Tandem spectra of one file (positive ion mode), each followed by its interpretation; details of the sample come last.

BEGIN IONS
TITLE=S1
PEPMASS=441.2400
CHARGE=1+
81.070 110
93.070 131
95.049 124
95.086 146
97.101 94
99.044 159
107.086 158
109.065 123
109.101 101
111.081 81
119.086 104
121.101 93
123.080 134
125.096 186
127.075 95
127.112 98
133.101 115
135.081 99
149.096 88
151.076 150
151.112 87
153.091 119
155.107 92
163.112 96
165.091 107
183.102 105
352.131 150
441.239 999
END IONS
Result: Best ion formula, uncertain: C25H38KO4+. (p = 0.78). Elutes at 3.1 min.
Peaks:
81.070 C6H9+
93.070 C7H9+
95.049 C6H7O+
95.086 C7H11+
97.101 C7H13+
99.044 C5H7O2+
107.086 C8H11+
109.065 C7H9O+
109.101 C8H13+
111.081 C7H11O+
119.086 C9H11+
127.075 C7H11O2+
127.112 C8H15O+
133.101 C10H13+
135.081 C9H11O+
149.096 C10H13O+
151.076 C9H11O2+
151.112 C10H15O+
153.091 C9H13O2+
155.107 C9H15O2+
163.112 C11H15O+
165.091 C10H13O2+
183.102 C10H15O3+
441.239 C25H38KO4+ precursor

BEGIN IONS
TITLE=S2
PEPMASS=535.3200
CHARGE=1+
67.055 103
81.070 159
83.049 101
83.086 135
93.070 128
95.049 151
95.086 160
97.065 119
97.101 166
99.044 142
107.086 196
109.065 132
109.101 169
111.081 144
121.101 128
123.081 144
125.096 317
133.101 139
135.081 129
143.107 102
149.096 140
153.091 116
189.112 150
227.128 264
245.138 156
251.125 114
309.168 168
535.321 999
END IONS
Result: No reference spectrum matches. Tentative formulas, best first: C30H48O6P+, score 0.30. Low-mass fragments fit 149.096 C10H13O+, 143.107 C8H15O2+, 135.081 C9H11O+, 133.101 C10H13+, 111.081 C7H11O+, 109.101 C8H13+, 109.065 C7H9O+, 107.086 C8H11+, 97.101 C7H13+, 97.065 C6H9O+, 95.086 C7H11+, 95.049 C6H7O+, 93.070 C7H9+, 83.086 C6H11+, 83.049 C5H7O+, 81.070 C6H9+, 67.055 C5H7+. Elutes at 3.1 min.

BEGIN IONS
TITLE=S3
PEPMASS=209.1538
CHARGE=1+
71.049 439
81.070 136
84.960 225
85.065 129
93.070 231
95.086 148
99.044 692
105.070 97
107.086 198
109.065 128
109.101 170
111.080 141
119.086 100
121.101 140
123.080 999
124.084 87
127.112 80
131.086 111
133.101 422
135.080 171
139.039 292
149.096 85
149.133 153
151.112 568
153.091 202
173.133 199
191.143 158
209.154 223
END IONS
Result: C13H21O2+; most likely C13H20O2 as [M+H]+. No structure assigned. (p = 0.79). Elutes at 3.1 min.
Structure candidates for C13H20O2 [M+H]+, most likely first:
0.11 CC(=O)C=CC12OC1(C)CCCC2(C)C
0.09 3,5,5-trimethyl-4-(3-oxobutyl)cyclohex-2-en-1-one, CC(=O)CCC1C(C)=CC(=O)CC1(C)C
0.80 other
Peaks:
71.049 C4H7O+ loss of C9H14O
81.070 C6H9+ loss of C7H12O2
85.065 C5H9O+ loss of C8H12O
93.070 C7H9+ loss of C6H12O2
95.086 C7H11+ loss of C6H10O2
99.044 C5H7O2+ loss of C8H14
105.070 C8H9+ loss of C5H12O2
107.086 C8H11+ loss of C5H10O2
109.065 C7H9O+ loss of C6H12O
109.101 C8H13+ loss of C5H8O2
111.080 C7H11O+ loss of C6H10O
119.086 C9H11+ loss of C4H10O2
127.112 C8H15O+ loss of C5H6O
131.086 C10H11+ loss of C3H10O2
133.101 C10H13+ loss of C3H8O2
135.080 C9H11O+ loss of C4H10O
149.096 C10H13O+ loss of C3H8O
149.133 C11H17+ loss of C2H4O2
151.112 C10H15O+ loss of C3H6O
153.091 C9H13O2+ loss of C4H8
173.133 C13H17+ loss of 2 H2O
191.143 C13H19O+ loss of H2O
209.154 C13H21O2+ precursor

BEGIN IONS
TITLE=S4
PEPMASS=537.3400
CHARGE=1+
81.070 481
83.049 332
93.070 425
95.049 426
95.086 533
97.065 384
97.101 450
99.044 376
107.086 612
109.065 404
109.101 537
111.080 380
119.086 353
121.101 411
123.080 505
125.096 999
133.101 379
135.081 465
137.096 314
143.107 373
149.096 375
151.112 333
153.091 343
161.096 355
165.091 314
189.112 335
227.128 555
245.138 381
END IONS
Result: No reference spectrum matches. Tentative formulas, best first: C30H49O8+, score 0.31. Low-mass fragments fit 133.101 C10H13+, 119.086 C9H11+, 109.101 C8H13+, 109.065 C7H9O+, 107.086 C8H11+, 97.101 C7H13+, 97.065 C6H9O+, 95.086 C7H11+, 93.070 C7H9+, 83.049 C5H7O+, 81.070 C6H9+. Elutes at 3.0 min.

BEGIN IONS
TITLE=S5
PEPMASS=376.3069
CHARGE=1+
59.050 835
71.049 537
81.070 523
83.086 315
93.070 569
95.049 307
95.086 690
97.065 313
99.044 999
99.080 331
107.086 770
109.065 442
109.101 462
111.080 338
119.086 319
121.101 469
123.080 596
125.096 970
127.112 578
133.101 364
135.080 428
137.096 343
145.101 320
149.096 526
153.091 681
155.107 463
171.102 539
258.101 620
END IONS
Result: Best ion formula, uncertain: C20H42NO5+. This scan alone may not settle the call. (p = 0.72). Elutes at 3.0 min.
Peaks:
59.050 C3H7O+
71.049 C4H7O+
81.070 C6H9+
83.086 C6H11+
93.070 C7H9+
95.049 C6H7O+
95.086 C7H11+
97.065 C6H9O+
99.044 C5H7O2+
99.080 C6H11O+
107.086 C8H11+
109.065 C7H9O+
109.101 C8H13+
111.080 C7H11O+
119.086 C9H11+
127.112 C8H15O+
133.101 C10H13+
135.080 C9H11O+
137.096 C9H13O+
145.101 C11H13+
149.096 C10H13O+
153.091 C9H13O2+
155.107 C9H15O2+
171.102 C9H15O3+

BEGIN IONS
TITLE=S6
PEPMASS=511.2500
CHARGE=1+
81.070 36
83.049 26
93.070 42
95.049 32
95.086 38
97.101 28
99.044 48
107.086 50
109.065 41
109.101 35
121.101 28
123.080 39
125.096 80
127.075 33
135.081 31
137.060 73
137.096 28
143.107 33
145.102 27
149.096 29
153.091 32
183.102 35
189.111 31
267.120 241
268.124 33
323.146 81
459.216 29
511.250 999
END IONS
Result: Best ion formula, uncertain: C24H40NaO10+. (p = 0.78). Elutes at 3.1 min.
Peaks:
81.070 C6H9+
83.049 C5H7O+
93.070 C7H9+
95.049 C6H7O+
95.086 C7H11+
97.101 C7H13+
99.044 C5H7O2+
107.086 C8H11+
109.065 C7H9O+
109.101 C8H13+
127.075 C7H11O2+
135.081 C9H11O+
137.060 C8H9O2+
137.096 C9H13O+
143.107 C8H15O2+
145.102 C11H13+
149.096 C10H13O+
153.091 C9H13O2+
183.102 C10H15O3+
189.111 C9H17O4+
267.120 C12H20NaO5+
323.146 C15H24NaO6+ loss of C9H16O4
511.250 C24H40NaO10+ precursor

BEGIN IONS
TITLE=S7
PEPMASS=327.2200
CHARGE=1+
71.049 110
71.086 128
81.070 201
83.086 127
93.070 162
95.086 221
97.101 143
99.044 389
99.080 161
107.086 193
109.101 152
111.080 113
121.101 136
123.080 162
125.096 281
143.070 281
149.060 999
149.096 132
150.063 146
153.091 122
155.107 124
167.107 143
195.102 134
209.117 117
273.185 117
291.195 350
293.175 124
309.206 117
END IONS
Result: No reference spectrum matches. No formula scored well. Low-mass fragments fit 109.101 C8H13+, 107.086 C8H11+, 97.101 C7H13+, 95.086 C7H11+, 93.070 C7H9+, 83.086 C6H11+, 81.070 C6H9+, 71.086 C5H11+, 71.049 C4H7O+. Elutes at 3.1 min.

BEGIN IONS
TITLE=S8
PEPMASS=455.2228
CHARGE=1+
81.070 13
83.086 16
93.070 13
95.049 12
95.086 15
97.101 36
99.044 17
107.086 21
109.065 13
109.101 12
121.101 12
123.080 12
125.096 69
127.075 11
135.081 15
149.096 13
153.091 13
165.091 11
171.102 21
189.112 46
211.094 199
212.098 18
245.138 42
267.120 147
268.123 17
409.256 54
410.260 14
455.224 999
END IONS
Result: Best ion formula, uncertain: C21H36NaO9+. Elutes at 3.1 min.
Peaks:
81.070 C6H9+
83.086 C6H11+
93.070 C7H9+
95.049 C6H7O+
95.086 C7H11+
97.101 C7H13+
99.044 C5H7O2+
107.086 C8H11+
109.065 C7H9O+
109.101 C8H13+
127.075 C7H11O2+
135.081 C9H11O+
149.096 C10H13O+
153.091 C9H13O2+
165.091 C10H13O2+
171.102 C9H15O3+
189.112 C9H17O4+
211.094 C9H16NaO4+
245.138 C12H21O5+
267.120 C12H20NaO5+ loss of C9H16O4
455.224 C21H36NaO9+ precursor

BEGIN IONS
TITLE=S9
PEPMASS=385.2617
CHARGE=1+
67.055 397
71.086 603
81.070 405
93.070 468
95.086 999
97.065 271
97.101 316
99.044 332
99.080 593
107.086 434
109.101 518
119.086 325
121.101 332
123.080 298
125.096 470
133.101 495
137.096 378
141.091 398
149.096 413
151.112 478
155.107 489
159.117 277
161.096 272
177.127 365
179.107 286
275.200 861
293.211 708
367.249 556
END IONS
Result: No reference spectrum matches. Tentative formulas, best first: C22H33N4O2+, score 0.28. Low-mass fragments fit 159.117 C12H15+, 133.101 C10H13+, 119.086 C9H11+, 109.101 C8H13+, 107.086 C8H11+, 97.101 C7H13+, 95.086 C7H11+, 93.070 C7H9+, 81.070 C6H9+, 71.086 C5H11+, 67.055 C5H7+. Elutes at 3.1 min.

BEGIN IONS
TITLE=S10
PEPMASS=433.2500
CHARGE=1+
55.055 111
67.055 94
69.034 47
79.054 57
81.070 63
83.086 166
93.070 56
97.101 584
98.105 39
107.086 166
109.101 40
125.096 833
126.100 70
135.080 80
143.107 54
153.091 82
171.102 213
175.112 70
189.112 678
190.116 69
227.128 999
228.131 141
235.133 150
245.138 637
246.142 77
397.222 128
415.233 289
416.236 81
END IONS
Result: Reads as magnesium adduct ion (MgC18H39N3O5S+). (p = 0.54). Elutes at 3.1 min.

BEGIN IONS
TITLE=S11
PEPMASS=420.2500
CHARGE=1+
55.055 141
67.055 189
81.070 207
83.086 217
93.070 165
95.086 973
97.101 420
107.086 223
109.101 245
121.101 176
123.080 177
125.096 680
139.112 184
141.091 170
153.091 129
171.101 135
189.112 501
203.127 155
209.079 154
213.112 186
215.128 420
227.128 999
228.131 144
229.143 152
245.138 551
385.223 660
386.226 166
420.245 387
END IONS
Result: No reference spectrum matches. Tentative formulas, best first: C20H39NO6P+, score 0.17; C22H34N3O5+, score 0.14. Low-mass fragments fit 109.101 C8H13+, 107.086 C8H11+, 97.101 C7H13+, 95.086 C7H11+, 93.070 C7H9+, 83.086 C6H11+, 81.070 C6H9+, 67.055 C5H7+, 55.055 C4H7+. Elutes at 3.1 min.

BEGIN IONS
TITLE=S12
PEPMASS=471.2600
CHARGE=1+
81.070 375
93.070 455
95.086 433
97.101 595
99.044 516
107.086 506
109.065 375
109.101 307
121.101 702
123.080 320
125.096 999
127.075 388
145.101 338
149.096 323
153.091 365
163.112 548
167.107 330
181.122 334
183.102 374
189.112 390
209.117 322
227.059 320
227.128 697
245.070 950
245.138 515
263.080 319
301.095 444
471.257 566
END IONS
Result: Best ion formula, uncertain: C24H39O9+. (p = 0.88). Elutes at 3.0 min.
Peaks:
81.070 C6H9+
93.070 C7H9+
95.086 C7H11+
97.101 C7H13+
99.044 C5H7O2+
107.086 C8H11+
109.065 C7H9O+
109.101 C8H13+
127.075 C7H11O2+
145.101 C11H13+
149.096 C10H13O+
153.091 C9H13O2+
163.112 C11H15O+
167.107 C10H15O2+
181.122 C11H17O2+
183.102 C10H15O3+
189.112 C9H17O4+
209.117 C12H17O3+
227.128 C12H19O4+
245.138 C12H21O5+
471.257 C24H39O9+ precursor

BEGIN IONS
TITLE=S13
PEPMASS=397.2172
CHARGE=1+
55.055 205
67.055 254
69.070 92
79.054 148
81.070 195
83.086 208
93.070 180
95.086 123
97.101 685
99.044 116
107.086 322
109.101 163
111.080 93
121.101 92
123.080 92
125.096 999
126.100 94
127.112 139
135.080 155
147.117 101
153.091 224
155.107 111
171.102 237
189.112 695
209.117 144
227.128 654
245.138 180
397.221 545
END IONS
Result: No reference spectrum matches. Tentative formulas, best first: C18H38O5PS+, score 0.59. The first would be C18H37O5PS as [M+H]+. Under C18H38O5PS+: fragments: 155.107 C9H15O2+, 153.091 C9H13O2+, 147.117 C11H15+, 135.080 C9H11O+, 127.112 C8H15O+, 111.080 C7H11O+, 109.101 C8H13+, 107.086 C8H11+, 99.044 C5H7O2+, 97.101 C7H13+, 95.086 C7H11+, 93.070 C7H9+, 83.086 C6H11+, 81.070 C6H9+, 79.054 C6H7+, 69.070 C5H9+, 67.055 C5H7+, 55.055 C4H7+. Elutes at 3.1 min.

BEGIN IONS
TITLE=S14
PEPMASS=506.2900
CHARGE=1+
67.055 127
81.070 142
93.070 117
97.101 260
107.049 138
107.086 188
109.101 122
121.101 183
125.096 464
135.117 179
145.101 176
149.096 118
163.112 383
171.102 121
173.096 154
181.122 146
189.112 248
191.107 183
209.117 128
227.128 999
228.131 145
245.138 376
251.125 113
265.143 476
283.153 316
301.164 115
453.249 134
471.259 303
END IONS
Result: Tentatively Taurolithocholic acid, CC(CCC(=O)NCCS(=O)(=O)O)C1CCC2C3CCC4CC(O)CCC4(C)C3CCC12C or a related isomer (C26H45NO5S, [M+Na]+). This ion alone may not settle the call. (p = 0.55). Elutes at 3.0 min.
Peaks:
67.055 C5H7+
81.070 C6H9+
93.070 C7H9+
97.101 C7H13+
107.049 C7H7O+
107.086 C8H11+
109.101 C8H13+
135.117 C10H15+
145.101 C11H13+
149.096 C10H13O+
163.112 C11H15O+
171.102 C9H15O3+
173.096 C12H13O+
181.122 C11H17O2+
189.112 C9H17O4+
191.107 C12H15O2+
209.117 C12H17O3+
227.128 C12H19O4+
245.138 C12H21O5+
251.125 C12H20NaO4+
265.143 C15H21O4+
283.153 C15H23O5+
301.164 C16H24NNaO3+•

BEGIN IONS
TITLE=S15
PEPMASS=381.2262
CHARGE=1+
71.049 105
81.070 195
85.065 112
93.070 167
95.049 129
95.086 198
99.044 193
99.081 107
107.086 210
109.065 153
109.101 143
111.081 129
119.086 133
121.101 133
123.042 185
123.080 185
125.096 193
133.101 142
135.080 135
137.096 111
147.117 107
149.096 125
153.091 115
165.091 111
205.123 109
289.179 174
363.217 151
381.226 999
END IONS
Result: Best ion formula, uncertain: C21H33O6+. (p = 0.64). Elutes at 3.1 min.
Peaks:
71.049 C4H7O+
81.070 C6H9+
85.065 C5H9O+
93.070 C7H9+
95.049 C6H7O+
95.086 C7H11+
99.044 C5H7O2+
99.081 C6H11O+
107.086 C8H11+
109.065 C7H9O+
109.101 C8H13+
111.081 C7H11O+
119.086 C9H11+
133.101 C10H13+
135.080 C9H11O+
137.096 C9H13O+
147.117 C11H15+
149.096 C10H13O+
153.091 C9H13O2+
165.091 C10H13O2+
205.123 C13H17O2+ loss of C8H16O4
289.179 C18H25O3+ loss of C3H8O3
363.217 C21H31O5+ loss of H2O
381.226 C21H33O6+ precursor

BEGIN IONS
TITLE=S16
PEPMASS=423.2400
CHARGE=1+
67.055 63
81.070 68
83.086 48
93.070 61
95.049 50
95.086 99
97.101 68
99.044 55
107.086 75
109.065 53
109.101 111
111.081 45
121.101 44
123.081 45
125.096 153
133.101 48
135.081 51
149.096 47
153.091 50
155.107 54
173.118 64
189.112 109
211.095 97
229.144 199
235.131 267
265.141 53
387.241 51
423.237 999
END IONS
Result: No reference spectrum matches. Tentative formulas, best first: C24H31N4O3+, score 0.16. Low-mass fragments fit 173.118 C9H17O3+, 155.107 C9H15O2+, 133.101 C10H13+, 111.081 C7H11O+, 109.101 C8H13+, 107.086 C8H11+, 97.101 C7H13+, 95.086 C7H11+, 93.070 C7H9+, 83.086 C6H11+, 81.070 C6H9+, 67.055 C5H7+. Elutes at 3.1 min.

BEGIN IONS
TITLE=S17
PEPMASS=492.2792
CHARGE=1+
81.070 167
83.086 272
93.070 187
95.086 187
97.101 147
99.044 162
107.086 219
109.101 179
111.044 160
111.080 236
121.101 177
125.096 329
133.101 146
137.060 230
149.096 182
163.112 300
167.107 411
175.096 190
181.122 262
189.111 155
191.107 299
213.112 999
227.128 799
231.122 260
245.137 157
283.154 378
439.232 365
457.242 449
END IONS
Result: Best ion formula, uncertain: C23H42NO10+. Elutes at 3.0 min.
Peaks:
81.070 C6H9+
83.086 C6H11+
93.070 C7H9+
95.086 C7H11+
97.101 C7H13+
99.044 C5H7O2+
107.086 C8H11+
109.101 C8H13+
111.044 C6H7O2+
111.080 C7H11O+
133.101 C10H13+
137.060 C8H9O2+
149.096 C10H13O+
163.112 C11H15O+
167.107 C10H15O2+
175.096 C8H15O4+
181.122 C11H17O2+
189.111 C9H17O4+
191.107 C12H15O2+
213.112 C11H17O4+
227.128 C12H19O4+
231.122 C11H19O5+
245.137 C12H21O5+
283.154 C15H23O5+
439.232 C23H35O8+ loss of 2 H2O + NH3
457.242 C23H37O9+ loss of H2O + NH3

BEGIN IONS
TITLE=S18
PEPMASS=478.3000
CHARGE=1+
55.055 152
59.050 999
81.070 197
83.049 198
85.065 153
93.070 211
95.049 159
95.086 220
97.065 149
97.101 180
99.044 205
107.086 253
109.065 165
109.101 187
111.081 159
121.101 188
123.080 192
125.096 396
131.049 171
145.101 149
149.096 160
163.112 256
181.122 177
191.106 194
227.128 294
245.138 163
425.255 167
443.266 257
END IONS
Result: C23H44NO9+; most likely C23H40O9 as [M+NH4]+. No structure assigned. (p = 0.85). Elutes at 3.1 min.
Peaks:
55.055 C4H7+
59.050 C3H7O+
81.070 C6H9+
83.049 C5H7O+
85.065 C5H9O+
93.070 C7H9+
95.049 C6H7O+
95.086 C7H11+
97.065 C6H9O+
97.101 C7H13+
99.044 C5H7O2+
107.086 C8H11+
109.065 C7H9O+
109.101 C8H13+
111.081 C7H11O+
131.049 C9H7O+
145.101 C11H13+
149.096 C10H13O+
163.112 C11H15O+
181.122 C11H17O2+
191.106 C12H15O2+
227.128 C12H19O4+
245.138 C12H21O5+
425.255 C23H37O7+ loss of 2 H2O + NH3
443.266 C23H39O8+ loss of H2O + NH3

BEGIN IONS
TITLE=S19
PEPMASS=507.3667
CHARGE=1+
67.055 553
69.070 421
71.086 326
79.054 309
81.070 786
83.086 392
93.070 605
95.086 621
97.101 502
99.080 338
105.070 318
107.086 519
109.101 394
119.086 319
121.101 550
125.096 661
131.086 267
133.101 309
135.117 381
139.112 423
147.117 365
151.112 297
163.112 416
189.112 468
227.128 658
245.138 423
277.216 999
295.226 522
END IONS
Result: C30H51O6+; most likely C30H50O6 as [M+H]+. No structure assigned. (p = 0.71). Elutes at 3.0 min.
Peaks:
67.055 C5H7+
69.070 C5H9+
71.086 C5H11+
79.054 C6H7+
81.070 C6H9+
83.086 C6H11+
93.070 C7H9+
95.086 C7H11+
97.101 C7H13+
99.080 C6H11O+
105.070 C8H9+
107.086 C8H11+
109.101 C8H13+
119.086 C9H11+
131.086 C10H11+
133.101 C10H13+
135.117 C10H15+
139.112 C9H15O+
147.117 C11H15+
151.112 C10H15O+
163.112 C11H15O+
189.112 C9H17O4+
227.128 C12H19O4+
245.138 C12H21O5+
277.216 C18H29O2+
295.226 C18H31O3+

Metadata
Source: Homo sapiens
Acquired on: Q Exactive
Time: day 1
Extract: ethanol-water (9:1)
Material: arm skin swab
Method: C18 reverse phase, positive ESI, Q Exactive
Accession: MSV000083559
